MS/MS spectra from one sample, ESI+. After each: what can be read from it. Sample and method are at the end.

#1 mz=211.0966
# Strong (>25%)
105.034 [C7H5O+ (loss of C4H10O3)], 149.060 [C9H9O2+ (loss of C2H6O2)]
# Medium (5-25%)
150.063
# Weak (<5%)
95.049, 99.044, 106.037
Result: [M+H]+ of C11H14O4; a weak lead is 2-(2-Hydroxyethoxy)ethyl benzoate, O=C(OCCOCCO)c1ccccc1 or something close to it. Class: Benzene and substituted derivatives. Confidence 0.52. Retention time: 8.2 min.
Candidates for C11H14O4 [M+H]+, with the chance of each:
- 2-(2-Hydroxyethoxy)ethyl benzoate, O=C(OCCOCCO)c1ccccc1, p=0.45
- something else, p=0.55

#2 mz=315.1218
# Strong (>25%)
149.060 [C9H9O2+ from *CCOC(=O)c1ccccc1]
# Medium (5-25%)
105.034 [C7H5O+ benzoyl], 150.063
Result: [M+H]+ of C18H18O5, probably Diethylene glycol dibenzoate, O=C(OCCOCCOC(=O)c1ccccc1)c1ccccc1. Confidence 0.84. Retention time: 8.2 min.
Candidates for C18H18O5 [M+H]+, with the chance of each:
- Diethylene glycol dibenzoate, O=C(OCCOCCOC(=O)c1ccccc1)c1ccccc1, p=0.84
- something else, p=0.16

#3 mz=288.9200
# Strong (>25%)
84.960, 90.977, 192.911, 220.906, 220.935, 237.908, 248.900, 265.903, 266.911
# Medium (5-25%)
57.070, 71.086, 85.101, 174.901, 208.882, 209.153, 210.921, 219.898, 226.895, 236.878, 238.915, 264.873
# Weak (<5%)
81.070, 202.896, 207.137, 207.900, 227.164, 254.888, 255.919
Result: Reads as inorganic or metal-containing ion. Confidence 0.80. Retention time: 8.2 min.

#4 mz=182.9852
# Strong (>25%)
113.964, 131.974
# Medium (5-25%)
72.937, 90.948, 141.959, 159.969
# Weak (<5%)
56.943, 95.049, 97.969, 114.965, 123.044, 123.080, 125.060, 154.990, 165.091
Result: Reads as inorganic or metal-containing ion. Confidence 0.80. Retention time: 8.3 min.

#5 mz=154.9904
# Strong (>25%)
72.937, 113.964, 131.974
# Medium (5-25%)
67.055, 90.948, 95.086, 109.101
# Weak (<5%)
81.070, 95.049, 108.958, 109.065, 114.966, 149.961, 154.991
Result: Reads as inorganic or metal-containing ion. Confidence 0.80. Retention time: 8.3 min.

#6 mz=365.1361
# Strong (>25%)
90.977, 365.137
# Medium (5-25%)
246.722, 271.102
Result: The ion is C20H22NaO5+. Another ion of the same compound would help confirm this. Retention time: 8.3 min.

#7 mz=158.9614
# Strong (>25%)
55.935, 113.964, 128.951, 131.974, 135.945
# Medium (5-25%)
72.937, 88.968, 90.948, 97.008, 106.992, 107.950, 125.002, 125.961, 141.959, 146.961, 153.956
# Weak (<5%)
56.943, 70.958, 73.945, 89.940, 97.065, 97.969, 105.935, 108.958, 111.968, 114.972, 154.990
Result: Reads as inorganic or metal-containing ion. Confidence 0.80. Retention time: 8.3 min.

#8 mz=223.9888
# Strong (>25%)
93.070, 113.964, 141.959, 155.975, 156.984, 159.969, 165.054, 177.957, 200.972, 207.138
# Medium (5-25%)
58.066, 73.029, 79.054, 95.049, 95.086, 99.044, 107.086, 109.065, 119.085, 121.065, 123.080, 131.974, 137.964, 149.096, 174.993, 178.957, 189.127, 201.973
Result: Reads as inorganic or metal-containing ion. Confidence 0.80. Retention time: 8.3 min.

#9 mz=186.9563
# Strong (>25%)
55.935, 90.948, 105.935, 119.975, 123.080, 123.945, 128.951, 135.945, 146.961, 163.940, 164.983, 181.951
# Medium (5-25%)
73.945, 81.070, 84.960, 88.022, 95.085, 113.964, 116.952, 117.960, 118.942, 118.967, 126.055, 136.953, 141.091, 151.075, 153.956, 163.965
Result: Reads as inorganic or metal-containing ion. Confidence 0.80. Retention time: 8.4 min.

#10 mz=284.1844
# Strong (>25%)
89.060, 95.085 [C7H11+ (loss of C8H15NO4)], 133.086, 239.149, 253.086
# Medium (5-25%)
54.079, 55.972, 59.050 [C3H7O+], 59.080, 73.029 [C3H5O2+], 81.070 [C6H9+], 85.065 [C5H9O+ (loss of C10H17NO3)], 97.065 [C6H9O+ (loss of C9H17NO3)], 99.044 [C5H7O2+ (loss of C10H19NO2)], 105.034 [C7H5O+ (loss of C8H21NO3)], 107.049 [C7H7O+ (loss of C8H19NO3)], 109.065 [C7H9O+ (loss of C8H17NO3)], 109.101 [C8H13+ (loss of C7H13NO4)], 111.081 [C7H11O+ (loss of C8H15NO3)], 117.103, 123.081, 125.096, 163.075, 225.093, 235.878, 237.910, 265.144, 267.125
Result: Ion formula probably C15H26NO4+. This scan alone may not settle the call. Confidence 0.76. Retention time: 8.4 min.

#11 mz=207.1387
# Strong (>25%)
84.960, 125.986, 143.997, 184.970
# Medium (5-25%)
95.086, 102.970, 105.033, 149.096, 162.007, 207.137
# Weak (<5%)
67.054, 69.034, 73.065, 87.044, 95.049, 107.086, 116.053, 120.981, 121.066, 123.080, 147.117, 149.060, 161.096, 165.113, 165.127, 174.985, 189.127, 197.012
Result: Ion formula probably C13H19O2+. This scan alone may not settle the call. Much of the strong signal is not assigned to this ion. Retention time: 8.4 min.

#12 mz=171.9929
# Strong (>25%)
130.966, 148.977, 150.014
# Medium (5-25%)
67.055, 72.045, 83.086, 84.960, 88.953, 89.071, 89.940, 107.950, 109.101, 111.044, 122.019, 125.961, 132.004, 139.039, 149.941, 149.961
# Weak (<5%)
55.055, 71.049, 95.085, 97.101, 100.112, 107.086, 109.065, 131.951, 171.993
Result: Probably not a sample metabolite as such: iron adduct ion, FeC4H8N2O2+. This scan alone may not settle the call. Confidence 0.92. Retention time: 8.4 min.

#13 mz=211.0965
# Strong (>25%)
105.034 [C7H5O+ (loss of C4H10O3)], 149.060 [C9H9O2+ (loss of C2H6O2)]
# Medium (5-25%)
150.063
# Weak (<5%)
95.049, 99.044, 106.037, 109.101
Result: [M+H]+ of C11H14O4; a weak lead is 2-(2-Hydroxyethoxy)ethyl benzoate, O=C(OCCOCCO)c1ccccc1 or something close to it. Confidence 0.52. Retention time: 8.4 min.
Candidates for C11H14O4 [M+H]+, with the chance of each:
- 2-(2-Hydroxyethoxy)ethyl benzoate, O=C(OCCOCCO)c1ccccc1, p=0.45
- something else, p=0.55

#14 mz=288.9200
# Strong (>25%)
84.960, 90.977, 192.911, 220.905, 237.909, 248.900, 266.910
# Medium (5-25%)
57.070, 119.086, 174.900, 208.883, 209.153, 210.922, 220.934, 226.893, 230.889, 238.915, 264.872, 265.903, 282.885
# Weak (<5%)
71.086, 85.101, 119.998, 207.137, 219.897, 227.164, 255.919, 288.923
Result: Reads as inorganic or metal-containing ion. Confidence 0.80. Retention time: 8.4 min.

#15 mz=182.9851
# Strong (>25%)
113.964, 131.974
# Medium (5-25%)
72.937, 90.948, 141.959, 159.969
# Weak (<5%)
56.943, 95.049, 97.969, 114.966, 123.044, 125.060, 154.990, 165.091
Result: Reads as inorganic or metal-containing ion. Confidence 0.80. Retention time: 8.4 min.

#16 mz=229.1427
# Strong (>25%)
67.055 [C5H7+ (loss of C7H14O4)], 81.070 [C6H9+ (loss of C6H12O4)], 109.101 [C8H13+ (loss of C4H8O4)], 149.060 [C9H9O2+ (loss of C3H12O2)], 163.940, 181.951, 186.956, 229.143 [C12H21O4+ precursor]
# Medium (5-25%)
55.935, 74.097, 79.054 [C6H7+ (loss of C6H14O4)], 95.049 [C6H7O+ (loss of C6H14O3)], 95.086 [C7H11+ (loss of C5H10O4)], 99.044 [C5H7O2+ (loss of C7H14O2)], 105.033 [C7H5O+ (loss of C5H16O3)], 105.935, 110.105, 115.964, 119.085 [C9H11+ (loss of C3H10O4)], 123.080, 128.951, 135.946, 146.961, 153.091 [C9H13O2+ (loss of C3H8O2)], 155.107 [C9H15O2+ (loss of C3H6O2)], 163.964, 169.086 [C9H13O3+ (loss of C3H8O)], 177.959
Result: Ion formula probably C12H21O4+. Confidence 0.58. Retention time: 8.4 min.

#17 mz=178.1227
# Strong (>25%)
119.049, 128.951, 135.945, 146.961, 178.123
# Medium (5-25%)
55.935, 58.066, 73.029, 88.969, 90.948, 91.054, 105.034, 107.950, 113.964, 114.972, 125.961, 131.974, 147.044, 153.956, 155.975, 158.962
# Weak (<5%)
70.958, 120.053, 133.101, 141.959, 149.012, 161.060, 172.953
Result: The ion is C11H16NO+. Retention time: 8.5 min.

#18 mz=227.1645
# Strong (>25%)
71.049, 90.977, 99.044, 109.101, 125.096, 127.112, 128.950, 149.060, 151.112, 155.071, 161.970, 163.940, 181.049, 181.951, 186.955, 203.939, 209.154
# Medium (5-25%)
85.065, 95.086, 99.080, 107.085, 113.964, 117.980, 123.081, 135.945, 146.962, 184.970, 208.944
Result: Likely formula C13H22O3 ([M+H]+, ion C13H23O3+). Much of the strong signal is not assigned to this ion. Retention time: 8.5 min.

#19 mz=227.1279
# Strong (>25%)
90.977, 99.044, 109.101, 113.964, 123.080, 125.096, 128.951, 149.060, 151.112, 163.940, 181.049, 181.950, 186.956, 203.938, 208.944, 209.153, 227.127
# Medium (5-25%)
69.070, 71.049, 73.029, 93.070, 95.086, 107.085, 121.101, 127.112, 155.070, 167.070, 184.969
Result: Likely formula C12H18O4 ([M+H]+, ion C12H19O4+). Retention time: 8.5 min.

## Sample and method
Organism or sample type: Homo sapiens
Mass spectrometer: Q Exactive
Time: day 1
Method: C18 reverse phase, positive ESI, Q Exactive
Extract: ethanol-water (9:1)
Material: arm skin swab
Tags: SEED, untargeted metabolomics, fecal
MassIVE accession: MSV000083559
